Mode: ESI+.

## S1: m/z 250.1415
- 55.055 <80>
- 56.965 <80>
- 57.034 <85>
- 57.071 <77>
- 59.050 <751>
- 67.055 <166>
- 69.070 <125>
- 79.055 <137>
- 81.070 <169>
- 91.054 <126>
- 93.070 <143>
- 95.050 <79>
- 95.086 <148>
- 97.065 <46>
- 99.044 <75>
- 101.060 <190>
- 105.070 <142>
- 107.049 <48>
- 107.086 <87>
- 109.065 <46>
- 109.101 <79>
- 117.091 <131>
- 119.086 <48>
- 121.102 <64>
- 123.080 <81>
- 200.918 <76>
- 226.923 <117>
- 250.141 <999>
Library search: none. No confident formula. Small ions: 121.102 C9H13+, 109.101 C8H13+, 107.086 C8H11+, 101.060 C5H9O2+, 95.086 C7H11+, 95.050 C6H7O+, 93.070 C7H9+, 81.070 C6H9+, 79.055 C6H7+, 69.070 C5H9+, 67.055 C5H7+, 59.050 C3H7O+, 57.071 C4H9+, 57.034 C3H5O+, 55.055 C4H7+. RT = 2.4 min

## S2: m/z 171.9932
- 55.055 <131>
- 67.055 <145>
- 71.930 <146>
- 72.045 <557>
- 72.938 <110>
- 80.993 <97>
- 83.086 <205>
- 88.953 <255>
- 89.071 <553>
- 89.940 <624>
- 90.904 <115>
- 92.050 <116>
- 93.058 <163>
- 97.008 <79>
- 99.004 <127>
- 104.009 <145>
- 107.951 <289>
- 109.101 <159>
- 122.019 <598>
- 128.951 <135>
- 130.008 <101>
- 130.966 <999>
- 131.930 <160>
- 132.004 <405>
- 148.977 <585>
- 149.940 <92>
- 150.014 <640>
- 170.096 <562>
Likely inorganic or metal-containing ion. A better scan would help confirm this. RT = 2.3 min

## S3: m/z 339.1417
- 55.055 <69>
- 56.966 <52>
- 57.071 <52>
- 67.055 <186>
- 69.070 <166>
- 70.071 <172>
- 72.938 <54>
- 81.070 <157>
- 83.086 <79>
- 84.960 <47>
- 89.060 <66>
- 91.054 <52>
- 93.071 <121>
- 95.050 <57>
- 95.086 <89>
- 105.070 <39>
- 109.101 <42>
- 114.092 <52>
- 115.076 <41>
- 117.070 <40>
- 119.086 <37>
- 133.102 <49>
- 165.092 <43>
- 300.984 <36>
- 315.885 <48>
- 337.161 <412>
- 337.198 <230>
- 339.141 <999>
Tentative composition C15H24NaO7+. This ion alone may not settle the call. RT = 2.4 min.
Peak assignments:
  m/z 55.055 C4H7+
  m/z 57.071 C4H9+
  m/z 67.055 C5H7+
  m/z 69.070 C5H9+
  m/z 81.070 C6H9+
  m/z 83.086 C6H11+
  m/z 89.060 C4H9O2+
  m/z 91.054 C7H7+
  m/z 93.071 C7H9+
  m/z 95.050 C6H7O+
  m/z 95.086 C7H11+
  m/z 105.070 C8H9+
  m/z 109.101 C8H13+
  m/z 115.076 C6H11O2+
  m/z 117.070 C9H9+
  m/z 119.086 C9H11+
  m/z 133.102 C10H13+
  m/z 165.092 C10H13O2+
  m/z 339.141 C15H24NaO7+ precursor

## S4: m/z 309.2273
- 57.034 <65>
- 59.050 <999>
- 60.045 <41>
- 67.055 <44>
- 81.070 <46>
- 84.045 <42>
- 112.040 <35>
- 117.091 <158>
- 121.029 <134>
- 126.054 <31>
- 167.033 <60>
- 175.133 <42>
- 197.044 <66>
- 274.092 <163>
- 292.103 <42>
[M+H]+ of C15H32O6; a weak lead is PPG (5), CC(O)COC(C)COC(C)COC(C)COC(C)CO or something close to it. RT = 2.4 min.
Structure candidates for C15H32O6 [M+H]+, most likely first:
  PPG (5), CC(O)COC(C)COC(C)COC(C)COC(C)CO (0.45)
  CC(O)COC(C)COCC(C)OCC(C)OCC(C)O (0.18)
  none of these (0.37)
Peak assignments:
  m/z 57.034 C3H5O+
  m/z 59.050 C3H7O+
  m/z 67.055 C5H7+
  m/z 81.070 C6H9+
  m/z 117.091 C6H13O2+
  m/z 175.133 C9H19O3+

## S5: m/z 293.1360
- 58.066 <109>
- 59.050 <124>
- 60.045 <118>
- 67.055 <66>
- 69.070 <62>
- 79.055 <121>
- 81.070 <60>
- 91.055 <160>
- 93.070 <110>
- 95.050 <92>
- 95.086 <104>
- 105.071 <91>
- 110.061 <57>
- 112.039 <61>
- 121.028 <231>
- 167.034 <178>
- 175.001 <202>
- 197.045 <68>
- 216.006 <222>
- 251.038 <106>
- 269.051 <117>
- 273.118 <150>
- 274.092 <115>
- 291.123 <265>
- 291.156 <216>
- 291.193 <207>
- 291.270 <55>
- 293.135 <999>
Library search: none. No confident formula. Small ions: 112.039 C5H6NO2+, 110.061 C6H8NO+, 105.071 C8H9+, 95.086 C7H11+, 95.050 C6H7O+, 93.070 C7H9+, 91.055 C7H7+, 81.070 C6H9+, 79.055 C6H7+, 69.070 C5H9+, 67.055 C5H7+, 60.045 C2H6NO+, 59.050 C3H7O+, 58.066 C3H8N+. Possible markers: 91.055 (benzyl or tropylium). RT = 2.4 min

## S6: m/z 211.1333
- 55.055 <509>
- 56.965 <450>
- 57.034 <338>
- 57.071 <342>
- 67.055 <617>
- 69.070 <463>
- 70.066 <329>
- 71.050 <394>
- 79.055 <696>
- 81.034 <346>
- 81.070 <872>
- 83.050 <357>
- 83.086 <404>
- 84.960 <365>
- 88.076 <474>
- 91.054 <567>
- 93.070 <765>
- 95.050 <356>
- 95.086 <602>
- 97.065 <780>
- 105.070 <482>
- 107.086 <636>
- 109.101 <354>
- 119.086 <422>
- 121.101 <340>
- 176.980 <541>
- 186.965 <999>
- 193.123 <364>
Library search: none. No confident formula. Losses from the precursor: H2O to 193.123. Small ions: 121.101 C9H13+, 119.086 C9H11+, 109.101 C8H13+, 107.086 C8H11+, 105.070 C8H9+, 97.065 C6H9O+, 95.086 C7H11+, 95.050 C6H7O+, 93.070 C7H9+, 91.054 C7H7+, 88.076 C4H10NO+, 83.086 C6H11+, 83.050 C5H7O+, 81.070 C6H9+, 81.034 C5H5O+, 79.055 C6H7+, 71.050 C4H7O+, 69.070 C5H9+, 67.055 C5H7+, 57.071 C4H9+, 57.034 C3H5O+, 55.055 C4H7+. Possible markers: 91.054 (benzyl or tropylium). RT = 2.3 min

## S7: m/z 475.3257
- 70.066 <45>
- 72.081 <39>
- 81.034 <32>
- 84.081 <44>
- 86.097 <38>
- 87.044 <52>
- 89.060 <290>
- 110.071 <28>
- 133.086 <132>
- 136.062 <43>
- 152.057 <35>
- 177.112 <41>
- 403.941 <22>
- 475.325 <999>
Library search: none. No confident formula. Small ions: 110.071 C5H8N3+, 89.060 C4H9O2+, 87.044 C4H7O2+, 86.097 C5H12N+, 84.081 C5H10N+, 81.034 C5H5O+, 72.081 C4H10N+, 70.066 C4H8N+. Possible markers: 89.060 (polyethylene glycol unit), 84.081 (lysine or pipecolate immonium), 70.066 (proline immonium). RT = 2.3 min

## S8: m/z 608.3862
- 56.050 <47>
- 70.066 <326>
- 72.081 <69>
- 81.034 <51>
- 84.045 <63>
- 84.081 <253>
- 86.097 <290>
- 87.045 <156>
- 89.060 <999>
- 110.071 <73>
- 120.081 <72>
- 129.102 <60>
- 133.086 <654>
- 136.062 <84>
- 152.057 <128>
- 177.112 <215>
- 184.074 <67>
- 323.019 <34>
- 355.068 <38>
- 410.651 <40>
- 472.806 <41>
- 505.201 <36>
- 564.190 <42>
Tentative composition C26H58NO14+. RT = 2.3 min.
Peak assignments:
  m/z 81.034 C5H5O+
  m/z 87.045 C4H7O2+
  m/z 89.060 C4H9O2+
  m/z 133.086 C6H13O3+
  m/z 177.112 C8H17O4+

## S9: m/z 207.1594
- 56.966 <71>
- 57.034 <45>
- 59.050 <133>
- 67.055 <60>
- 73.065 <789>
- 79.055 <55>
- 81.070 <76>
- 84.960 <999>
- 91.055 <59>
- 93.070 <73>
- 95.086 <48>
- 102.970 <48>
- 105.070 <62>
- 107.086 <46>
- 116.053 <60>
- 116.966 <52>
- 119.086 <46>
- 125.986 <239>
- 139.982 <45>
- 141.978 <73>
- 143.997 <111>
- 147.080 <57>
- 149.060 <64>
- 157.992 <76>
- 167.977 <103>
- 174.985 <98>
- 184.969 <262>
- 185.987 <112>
Tentative composition C10H23O4+. A better scan would help confirm this. Much of the strong signal is not assigned to this ion. RT = 2.3 min

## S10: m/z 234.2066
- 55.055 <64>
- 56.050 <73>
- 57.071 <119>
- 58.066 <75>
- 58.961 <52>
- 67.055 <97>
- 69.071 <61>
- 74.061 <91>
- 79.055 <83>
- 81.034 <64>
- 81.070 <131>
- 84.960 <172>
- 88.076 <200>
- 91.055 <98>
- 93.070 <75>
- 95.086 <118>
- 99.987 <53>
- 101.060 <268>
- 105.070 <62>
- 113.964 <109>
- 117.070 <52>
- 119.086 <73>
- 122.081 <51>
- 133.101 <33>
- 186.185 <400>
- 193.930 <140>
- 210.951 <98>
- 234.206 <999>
Tentative composition C12H28NO3+. This ion alone may not settle the call. RT = 2.4 min.
Peak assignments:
  m/z 55.055 C4H7+
  m/z 56.050 C3H6N+
  m/z 57.071 C4H9+
  m/z 58.066 C3H8N+
  m/z 67.055 C5H7+
  m/z 69.071 C5H9+
  m/z 74.061 C3H8NO+
  m/z 79.055 C6H7+
  m/z 81.034 C5H5O+
  m/z 81.070 C6H9+
  m/z 88.076 C4H10NO+
  m/z 91.055 C7H7+
  m/z 93.070 C7H9+
  m/z 95.086 C7H11+
  m/z 101.060 C5H9O2+
  m/z 105.070 C8H9+
  m/z 119.086 C9H11+
  m/z 122.081 C4H12NO3+
  m/z 186.185 C11H24NO+ loss of CH4O2
  m/z 234.206 C12H28NO3+ precursor

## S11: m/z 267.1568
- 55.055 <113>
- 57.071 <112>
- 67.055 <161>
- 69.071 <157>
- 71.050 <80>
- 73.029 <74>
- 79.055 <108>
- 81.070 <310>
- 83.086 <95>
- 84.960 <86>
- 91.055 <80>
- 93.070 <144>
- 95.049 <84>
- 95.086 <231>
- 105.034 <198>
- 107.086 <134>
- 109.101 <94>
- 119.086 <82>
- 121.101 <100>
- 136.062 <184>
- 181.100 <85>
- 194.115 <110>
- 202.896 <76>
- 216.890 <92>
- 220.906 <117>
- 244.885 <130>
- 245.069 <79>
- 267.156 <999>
Tentative composition C13H24NaO4+. A better scan would help confirm this. RT = 2.3 min.
Peak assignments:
  m/z 55.055 C4H7+
  m/z 57.071 C4H9+
  m/z 67.055 C5H7+
  m/z 69.071 C5H9+
  m/z 71.050 C4H7O+
  m/z 73.029 C3H5O2+
  m/z 79.055 C6H7+
  m/z 81.070 C6H9+
  m/z 83.086 C6H11+
  m/z 91.055 C7H7+
  m/z 93.070 C7H9+
  m/z 95.049 C6H7O+
  m/z 95.086 C7H11+
  m/z 105.034 C7H5O+
  m/z 107.086 C8H11+
  m/z 109.101 C8H13+
  m/z 119.086 C9H11+
  m/z 121.101 C9H13+
  m/z 267.156 C13H24NaO4+ precursor

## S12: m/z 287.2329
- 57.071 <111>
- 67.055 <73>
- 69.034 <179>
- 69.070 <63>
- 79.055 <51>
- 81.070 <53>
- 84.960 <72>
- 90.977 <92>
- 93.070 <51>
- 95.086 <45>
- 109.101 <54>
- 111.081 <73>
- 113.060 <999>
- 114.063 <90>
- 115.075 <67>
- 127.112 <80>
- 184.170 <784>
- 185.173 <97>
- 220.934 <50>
Tentative composition C15H31N2O3+. RT = 2.4 min.
Peak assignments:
  m/z 57.071 C4H9+
  m/z 67.055 C5H7+
  m/z 69.034 C4H5O+
  m/z 69.070 C5H9+
  m/z 79.055 C6H7+
  m/z 81.070 C6H9+
  m/z 93.070 C7H9+
  m/z 95.086 C7H11+
  m/z 109.101 C8H13+
  m/z 111.081 C7H11O+
  m/z 113.060 C6H9O2+
  m/z 115.075 C6H11O2+
  m/z 127.112 C8H15O+
  m/z 184.170 C11H22NO+

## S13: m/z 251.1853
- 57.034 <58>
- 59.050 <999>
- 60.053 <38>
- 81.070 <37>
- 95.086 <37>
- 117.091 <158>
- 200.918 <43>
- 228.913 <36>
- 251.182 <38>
[M+H]+ of C12H26O5; best candidate, uncertain: Tetrapropylene glycol, CC(O)COC(C)COC(C)COC(C)CO. Likely class: Organooxygen compounds. RT = 2.3 min.
Structure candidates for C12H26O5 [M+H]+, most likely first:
  Tetrapropylene glycol, CC(O)COC(C)COC(C)COC(C)CO (0.50)
  CC(O)COCC(C)OC(C)COCC(C)O (0.07)
  1-[2-[2-(2-hydroxypropoxy)propoxy]propoxy]propan-2-ol, CC(O)COCC(C)OCC(C)OCC(C)O (0.06)
  3-[3-[3-(3-hydroxypropoxy)propoxy]propoxy]propan-1-ol, OCCCOCCCOCCCOCCCO (0.04)
  none of these (0.33)
Peak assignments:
  m/z 57.034 C3H5O+
  m/z 59.050 C3H7O+
  m/z 117.091 C6H13O2+

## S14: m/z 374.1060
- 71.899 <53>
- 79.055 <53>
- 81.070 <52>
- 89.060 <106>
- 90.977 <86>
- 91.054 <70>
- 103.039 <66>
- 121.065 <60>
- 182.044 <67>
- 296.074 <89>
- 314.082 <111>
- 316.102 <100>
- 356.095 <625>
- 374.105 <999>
C13H21NNaO10+; most likely C13H21NO10 as [M+Na]+. No structure assigned. A better scan would help confirm this. RT = 2.3 min.
Structure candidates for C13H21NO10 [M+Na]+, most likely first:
  N-Acetyl-9-O-acetylneuraminic acid, CC(=O)NC1C(O)CC(O)(C(=O)O)OC1C(O)C(O)COC(C)=O (0.11)
  CC(=O)NC1C(OC(C)=O)CC(O)(C(=O)O)OC1C(O)C(O)CO (0.05)
  7-O-Acetyl-N-acetylneuraminic acid, CC(=O)NC1C(O)CC(O)(C(=O)O)OC1C(OC(C)=O)C(O)CO (0.04)
  none of these (0.80)
Peak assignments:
  m/z 79.055 C6H7+
  m/z 81.070 C6H9+
  m/z 89.060 C4H9O2+
  m/z 91.054 C7H7+
  m/z 103.039 C4H7O3+
  m/z 121.065 C8H9O+
  m/z 182.044 C6H9NNaO4+
  m/z 296.074 C11H15NNaO7+ loss of C2H6O3
  m/z 316.102 C11H19NNaO8+ loss of C2H2O2
  m/z 356.095 C13H19NNaO9+ loss of H2O
  m/z 374.105 C13H21NNaO10+ precursor

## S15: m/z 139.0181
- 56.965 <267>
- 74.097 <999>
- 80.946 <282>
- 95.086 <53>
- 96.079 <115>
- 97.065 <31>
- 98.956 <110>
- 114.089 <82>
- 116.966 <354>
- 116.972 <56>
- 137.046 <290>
Likely inorganic or metal-containing ion. A better scan would help confirm this. RT = 2.3 min

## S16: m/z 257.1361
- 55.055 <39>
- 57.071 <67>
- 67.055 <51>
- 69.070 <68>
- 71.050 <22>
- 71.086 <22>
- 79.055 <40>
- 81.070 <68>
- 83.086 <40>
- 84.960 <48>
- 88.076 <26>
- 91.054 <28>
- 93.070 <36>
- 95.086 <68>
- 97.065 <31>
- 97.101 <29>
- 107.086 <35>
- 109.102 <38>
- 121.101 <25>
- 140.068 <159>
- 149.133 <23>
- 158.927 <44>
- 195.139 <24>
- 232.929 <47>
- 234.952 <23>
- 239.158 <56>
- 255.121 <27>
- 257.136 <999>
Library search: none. No confident formula. Small ions: 121.101 C9H13+, 107.086 C8H11+, 97.101 C7H13+, 95.086 C7H11+, 93.070 C7H9+, 91.054 C7H7+, 88.076 C4H10NO+, 83.086 C6H11+, 81.070 C6H9+, 79.055 C6H7+, 71.086 C5H11+, 71.050 C4H7O+, 69.070 C5H9+, 67.055 C5H7+, 57.071 C4H9+, 55.055 C4H7+. Possible markers: 91.054 (benzyl or tropylium). RT = 2.4 min

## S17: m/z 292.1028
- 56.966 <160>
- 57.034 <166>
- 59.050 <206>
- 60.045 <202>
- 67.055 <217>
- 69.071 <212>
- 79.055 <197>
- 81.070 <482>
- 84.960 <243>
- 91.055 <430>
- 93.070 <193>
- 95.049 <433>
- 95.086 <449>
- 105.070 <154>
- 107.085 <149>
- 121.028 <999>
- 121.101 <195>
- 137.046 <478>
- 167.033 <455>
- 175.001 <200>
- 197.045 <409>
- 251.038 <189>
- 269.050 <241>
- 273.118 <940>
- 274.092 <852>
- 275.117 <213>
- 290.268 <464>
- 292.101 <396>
C11H18NO8+; most likely C11H17NO8 as [M+H]+. No structure assigned. RT = 2.3 min.
Structure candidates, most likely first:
  5-N-Acetyl-2-deoxy-2,3-didehydro-neuraminic acid, CC(=O)NC1C(O)C=C(C(=O)O)OC1C(O)C(O)CO as [M+H]+ (0.34)
  N-acetylneuraminate, CC(=O)NC1C(O)CC(O)(C(=O)O)OC1C(O)C(O)CO as [M+H-H2O]+ (0.07)
  CC(=O)NC1C2CC(O)(OC1C(O)C(O)CO)C(=O)O2 as [M+H]+ (0.06)
  CC(=O)NC1C=C(C(=O)O)OC(C(O)C(O)CO)C1O as [M+H]+ (0.05)
  N-acetyl-2,7-anhydro-alpha-neuraminic acid, CC(=O)NC1C(O)CC2(C(=O)O)OC(C(O)CO)C1O2 as [M+H]+ (0.03)
  none of these (0.45)
Peak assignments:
  m/z 57.034 C3H5O+
  m/z 59.050 C3H7O+
  m/z 60.045 C2H6NO+
  m/z 67.055 C5H7+
  m/z 69.071 C5H9+
  m/z 79.055 C6H7+
  m/z 81.070 C6H9+
  m/z 91.055 C7H7+
  m/z 93.070 C7H9+
  m/z 95.049 C6H7O+
  m/z 95.086 C7H11+
  m/z 105.070 C8H9+
  m/z 107.085 C8H11+
  m/z 121.028 C7H5O2+
  m/z 121.101 C9H13+
  m/z 137.046 C4H9O5+
  m/z 167.033 C8H7O4+
  m/z 197.045 C9H9O5+ loss of C2H9NO3
  m/z 274.092 C11H16NO7+ loss of H2O
  m/z 292.101 C11H18NO8+ precursor

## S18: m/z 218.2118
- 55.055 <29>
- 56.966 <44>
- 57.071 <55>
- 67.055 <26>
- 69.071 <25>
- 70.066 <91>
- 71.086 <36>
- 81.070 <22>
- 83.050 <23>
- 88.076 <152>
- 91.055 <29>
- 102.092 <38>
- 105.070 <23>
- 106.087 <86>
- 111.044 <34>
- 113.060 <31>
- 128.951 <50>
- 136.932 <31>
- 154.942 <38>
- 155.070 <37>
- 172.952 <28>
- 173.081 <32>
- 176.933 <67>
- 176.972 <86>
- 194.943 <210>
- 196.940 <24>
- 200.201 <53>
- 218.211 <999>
The ion is C12H28NO2+. RT = 2.4 min

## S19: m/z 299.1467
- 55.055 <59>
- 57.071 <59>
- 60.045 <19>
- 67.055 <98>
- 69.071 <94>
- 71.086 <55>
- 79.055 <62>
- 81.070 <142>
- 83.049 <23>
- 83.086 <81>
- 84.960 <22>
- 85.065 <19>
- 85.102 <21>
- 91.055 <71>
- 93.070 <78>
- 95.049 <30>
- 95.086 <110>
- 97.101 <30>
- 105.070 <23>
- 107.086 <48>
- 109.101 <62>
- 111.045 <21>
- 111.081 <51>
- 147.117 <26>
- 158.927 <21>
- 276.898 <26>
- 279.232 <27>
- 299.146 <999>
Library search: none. No confident formula. Small ions: 147.117 C11H15+, 109.101 C8H13+, 107.086 C8H11+, 105.070 C8H9+, 97.101 C7H13+, 95.086 C7H11+, 93.070 C7H9+, 91.055 C7H7+, 85.102 C6H13+, 85.065 C5H9O+, 83.086 C6H11+, 81.070 C6H9+, 79.055 C6H7+, 71.086 C5H11+, 69.071 C5H9+, 67.055 C5H7+, 60.045 C2H6NO+, 57.071 C4H9+, 55.055 C4H7+. Possible markers: 91.055 (benzyl or tropylium). RT = 2.4 min

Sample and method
Instrument: Q Exactive
Method: C8 column, positive mode, Q Exactive
Run type: blank
Title: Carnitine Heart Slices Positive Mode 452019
